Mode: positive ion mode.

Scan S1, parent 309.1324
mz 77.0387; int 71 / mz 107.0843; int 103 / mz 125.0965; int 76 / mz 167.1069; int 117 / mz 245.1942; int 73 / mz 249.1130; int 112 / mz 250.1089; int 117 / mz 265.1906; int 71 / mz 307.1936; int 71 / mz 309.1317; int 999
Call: Ion formula probably C14H22NaO6+. This scan alone may not settle the call. tR 3.1 min.

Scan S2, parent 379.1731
mz 93.0708; int 153; id C7H9+ / mz 95.0852; int 107; id C7H11+ / mz 111.0811; int 86; id C7H11O+ / mz 121.1006; int 190; id C9H13+ / mz 159.1192; int 82 / mz 207.0814; int 109; id C15H11O+ (loss of C3H17NaO6) / mz 319.1535; int 355; id C18H23O5+ (loss of H5NaO2) / mz 320.1613; int 89 / mz 321.1640; int 135 / mz 379.1751; int 999; id C18H28NaO7+ (precursor)
Call: Ion C18H28NaO7+, likely [M+Na]+ of C18H28O7; structure open. Class: Carboxylic acids and derivatives. This scan alone may not settle the call. tR 3.1 min.

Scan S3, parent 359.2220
mz 97.0648; int 104; id C6H9O+ / mz 107.0848; int 77; id C8H11+ / mz 109.0647; int 114; id C7H9O+ / mz 121.1006; int 105; id C9H13+ / mz 177.1282; int 133; id C12H17O+ (loss of C10H14O3) / mz 295.2048; int 97; id C21H27O+ (loss of CH2O2 + H2O) / mz 313.2166; int 357; id C21H29O2+ (loss of CH2O2) / mz 341.2126; int 83; id C22H29O3+ (loss of H2O) / mz 357.1706; int 68 / mz 359.2228; int 999; id C22H31O4+ (precursor)
Call: Ion C22H31O4+, likely [M+H]+ of C22H30O4; structure open. tR 3.1 min.
Candidates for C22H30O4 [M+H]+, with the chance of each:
3-hydroxy-9-oxo-9,10-seco-23,24-bisnor-1,3,5-cholatrienoate, Cc1ccc(O)cc1CCC1C(=O)CCC2(C)C(C(C)C(=O)O)CCC12, p=12%
CC1CC2C3CCC4=CC(=O)CCC4(C)C3CCC2(C)C1C(=O)C(=O)O, p=11%
CC(=O)C1CCC2C3CCC4=CC(=O)CCC4(C)C3C(OC=O)CC12C, p=4%
CC(C(=O)O)C1CCC2C3CCC4=CC(=O)CCC4(C)C3CC(=O)C12C (in silico), p=4%
C=C1CC2C3CCC4=CC(=O)CCC4C3CCC2(C)C1CCOC(=O)O, p=3%
not listed, p=66%

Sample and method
Source: Homo sapiens
MS platform: maXis
Method: RP C18 LC-MS/MS positive, maXis qTOF
Material: feces (swab extract)
Extract: 90% ethanol
Project: AMG 500 antibiotics 09222016
